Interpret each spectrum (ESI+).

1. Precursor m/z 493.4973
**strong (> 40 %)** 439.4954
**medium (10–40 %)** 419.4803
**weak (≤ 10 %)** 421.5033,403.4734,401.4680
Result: Ion formula probably C33H65O2+. This scan alone may not settle the call. Some main peaks are unassigned, so the spectrum may be mixed. Retention 3898 s.

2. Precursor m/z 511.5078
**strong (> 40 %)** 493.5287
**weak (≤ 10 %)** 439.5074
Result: The ion is C33H67O3+. This scan alone may not settle the call. Some main peaks are unassigned, so the spectrum may be mixed. Retention 3899 s.

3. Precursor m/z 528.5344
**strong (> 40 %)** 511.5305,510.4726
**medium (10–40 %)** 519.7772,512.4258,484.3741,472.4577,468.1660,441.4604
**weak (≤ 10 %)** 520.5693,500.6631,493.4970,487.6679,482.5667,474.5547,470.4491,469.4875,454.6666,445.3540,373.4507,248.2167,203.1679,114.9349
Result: Ion formula probably C33H70NO3+. Retention 3901 s.

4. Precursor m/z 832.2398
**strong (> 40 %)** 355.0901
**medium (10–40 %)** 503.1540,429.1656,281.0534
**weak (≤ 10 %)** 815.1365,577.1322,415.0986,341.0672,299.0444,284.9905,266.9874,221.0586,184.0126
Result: Likely siloxane background ion. This scan alone may not settle the call. Confidence 0.93. Retention 3907 s.

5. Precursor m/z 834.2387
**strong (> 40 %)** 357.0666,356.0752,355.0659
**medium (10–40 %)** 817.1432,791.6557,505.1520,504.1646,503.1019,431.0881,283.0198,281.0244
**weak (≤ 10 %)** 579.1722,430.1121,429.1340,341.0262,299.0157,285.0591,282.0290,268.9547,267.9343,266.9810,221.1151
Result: Likely siloxane background ion. This scan alone may not settle the call. Confidence 0.93. Retention 3908 s.

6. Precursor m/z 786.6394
**strong (> 40 %)** 392.3317 [C28H42N+]
**medium (10–40 %)** 768.7494,474.4263,420.3743,395.3922,364.3129
**weak (≤ 10 %)** 645.6928,448.4342,446.3998,423.4459,367.3549,313.2984,294.3319,184.0350
Result: Tentatively the lipid PE O-40:2 (C45H88NO7P, [M+H]+). This scan alone may not settle the call. Confidence 0.51. Retention 3910 s.

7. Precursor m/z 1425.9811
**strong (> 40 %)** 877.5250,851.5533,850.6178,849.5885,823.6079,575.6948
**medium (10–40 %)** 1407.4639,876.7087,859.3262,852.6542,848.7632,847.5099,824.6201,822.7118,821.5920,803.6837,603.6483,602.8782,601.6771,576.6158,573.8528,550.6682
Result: Ion formula probably C79H143O17P2+. Another ion of the same compound would help confirm this. Some main peaks are unassigned, so the spectrum may be mixed. Retention 3911 s.

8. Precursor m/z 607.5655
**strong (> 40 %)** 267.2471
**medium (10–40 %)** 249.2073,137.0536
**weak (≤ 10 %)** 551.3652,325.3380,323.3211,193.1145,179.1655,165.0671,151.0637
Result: The ion is C39H75O4+. This scan alone may not settle the call. Retention 3912 s.

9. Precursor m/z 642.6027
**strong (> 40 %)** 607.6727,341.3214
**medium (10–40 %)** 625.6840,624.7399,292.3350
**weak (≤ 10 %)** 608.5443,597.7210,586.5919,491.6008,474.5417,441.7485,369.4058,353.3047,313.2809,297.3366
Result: Ion formula probably C39H80NO5+. Retention 3912 s.

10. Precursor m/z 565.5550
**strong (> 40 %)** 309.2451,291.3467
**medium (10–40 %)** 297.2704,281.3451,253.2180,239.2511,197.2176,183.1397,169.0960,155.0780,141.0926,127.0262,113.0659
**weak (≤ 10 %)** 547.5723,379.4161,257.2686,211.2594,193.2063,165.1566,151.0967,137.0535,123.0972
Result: Ion formula probably C37H73O3+. Another ion of the same compound would help confirm this. Retention 3916 s.

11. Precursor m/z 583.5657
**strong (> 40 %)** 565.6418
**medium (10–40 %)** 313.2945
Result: Ion formula probably C37H75O4+. This scan alone may not settle the call. Some main peaks are unassigned, so the spectrum may be mixed. Retention 3916 s.

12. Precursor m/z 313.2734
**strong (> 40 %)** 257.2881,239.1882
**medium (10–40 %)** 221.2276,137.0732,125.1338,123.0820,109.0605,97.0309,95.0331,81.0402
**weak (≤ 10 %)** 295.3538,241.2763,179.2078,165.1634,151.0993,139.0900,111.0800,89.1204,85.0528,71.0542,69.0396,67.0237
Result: Ion formula probably C19H37O3+. Some main peaks are unassigned, so the spectrum may be mixed. Retention 3917 s.

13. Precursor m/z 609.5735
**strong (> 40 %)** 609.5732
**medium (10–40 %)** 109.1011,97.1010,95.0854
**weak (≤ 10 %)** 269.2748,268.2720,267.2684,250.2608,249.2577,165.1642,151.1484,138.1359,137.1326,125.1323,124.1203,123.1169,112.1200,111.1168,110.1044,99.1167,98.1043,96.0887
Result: By mass alone: 165.1642 C12H21+, 151.1484 C11H19+, 137.1326 C10H17+, 125.1323 C9H17+, 123.1169 C9H15+, 111.1168 C8H15+, 109.1011 C8H13+, 97.1010 C7H13+, 95.0854 C7H11+. No formula scored well. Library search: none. Retention 3921 s.

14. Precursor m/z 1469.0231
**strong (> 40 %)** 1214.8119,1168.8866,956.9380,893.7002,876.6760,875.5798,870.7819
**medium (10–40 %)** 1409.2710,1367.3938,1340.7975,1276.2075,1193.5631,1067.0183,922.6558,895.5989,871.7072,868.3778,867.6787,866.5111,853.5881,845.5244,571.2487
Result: Ion formula probably C81H148NO17P2+. This scan alone may not settle the call. Some main peaks are unassigned, so the spectrum may be mixed. Retention 3924 s.

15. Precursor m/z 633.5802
**strong (> 40 %)** 633.5804 [C41H77O4+ precursor]
**medium (10–40 %)** 135.1169 [C10H15+],123.1168 [C9H15+],109.1011 [C8H13+],97.1009 [C7H13+],95.0853 [C7H11+]
**weak (≤ 10 %)** 295.3001 [C20H39O+],293.3036,292.3002,266.2844,265.2533 [C18H33O+],264.2684,247.2421 [C18H31+],165.1637 [C12H21+],151.1483 [C11H19+],149.1325 [C11H17+],137.1325 [C10H17+],125.1325 [C9H17+],121.1011 [C9H13+],111.1168 [C8H15+],107.0854 [C8H11+],93.0696 [C7H9+]
Result: Ion formula probably C41H77O4+. Confidence 0.81. Retention 3927 s.

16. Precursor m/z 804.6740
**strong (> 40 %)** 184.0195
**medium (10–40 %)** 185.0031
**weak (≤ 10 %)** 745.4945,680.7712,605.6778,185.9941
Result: Ion formula probably C46H93NO7P+. The selected precursor is its M+2 isotope peak. Retention 3929 s.

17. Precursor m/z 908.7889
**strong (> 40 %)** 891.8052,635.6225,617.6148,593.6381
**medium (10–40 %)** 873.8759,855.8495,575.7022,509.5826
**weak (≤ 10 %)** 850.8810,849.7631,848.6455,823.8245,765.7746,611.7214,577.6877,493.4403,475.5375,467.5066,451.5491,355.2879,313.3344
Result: Ion formula probably C55H106NO8+. This scan alone may not settle the call. Some main peaks are unassigned, so the spectrum may be mixed. Retention 3931 s.

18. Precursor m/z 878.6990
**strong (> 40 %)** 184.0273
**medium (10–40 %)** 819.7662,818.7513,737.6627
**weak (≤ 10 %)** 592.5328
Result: Ion formula probably C52H97NO7P+. This scan alone may not settle the call. Retention 3932 s.

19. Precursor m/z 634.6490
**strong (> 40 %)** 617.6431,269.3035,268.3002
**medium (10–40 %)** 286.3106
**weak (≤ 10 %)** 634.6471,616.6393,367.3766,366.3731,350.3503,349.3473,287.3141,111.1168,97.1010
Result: Ion C42H84NO2+, likely [M+H]+ of C42H83NO2; structure open. Retention 3933 s.

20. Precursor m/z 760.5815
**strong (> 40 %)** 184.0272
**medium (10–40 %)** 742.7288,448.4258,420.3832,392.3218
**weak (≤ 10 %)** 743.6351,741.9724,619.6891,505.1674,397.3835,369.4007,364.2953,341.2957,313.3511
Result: Ion formula probably C42H83NO8P+. This scan alone may not settle the call. Retention 3934 s.

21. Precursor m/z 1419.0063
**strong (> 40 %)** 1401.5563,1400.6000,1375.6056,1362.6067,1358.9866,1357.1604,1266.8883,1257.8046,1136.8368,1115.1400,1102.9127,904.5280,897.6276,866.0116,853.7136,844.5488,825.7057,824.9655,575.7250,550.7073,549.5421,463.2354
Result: Ion formula probably C77H146NO17P2+. This scan alone may not settle the call. Some main peaks are unassigned, so the spectrum may be mixed. Retention 3935 s.

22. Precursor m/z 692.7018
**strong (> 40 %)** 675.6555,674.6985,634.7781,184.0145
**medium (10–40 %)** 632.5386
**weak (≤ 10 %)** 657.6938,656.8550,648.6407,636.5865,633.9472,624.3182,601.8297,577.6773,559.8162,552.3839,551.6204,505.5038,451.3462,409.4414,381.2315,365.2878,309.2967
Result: Likely inorganic or metal-containing ion. Confidence 0.65. Retention 3937 s.

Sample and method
Source: Homo sapiens
Acquired on: LTQ Orbitrap Velos
Study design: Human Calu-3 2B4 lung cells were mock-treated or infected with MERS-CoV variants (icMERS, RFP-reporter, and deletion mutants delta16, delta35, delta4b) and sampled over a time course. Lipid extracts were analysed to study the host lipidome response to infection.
Run details: material: Calu-3 2B4 cells; method: lipidomics, positive mode; time: 3 hours; treatment: mock infection
Dataset: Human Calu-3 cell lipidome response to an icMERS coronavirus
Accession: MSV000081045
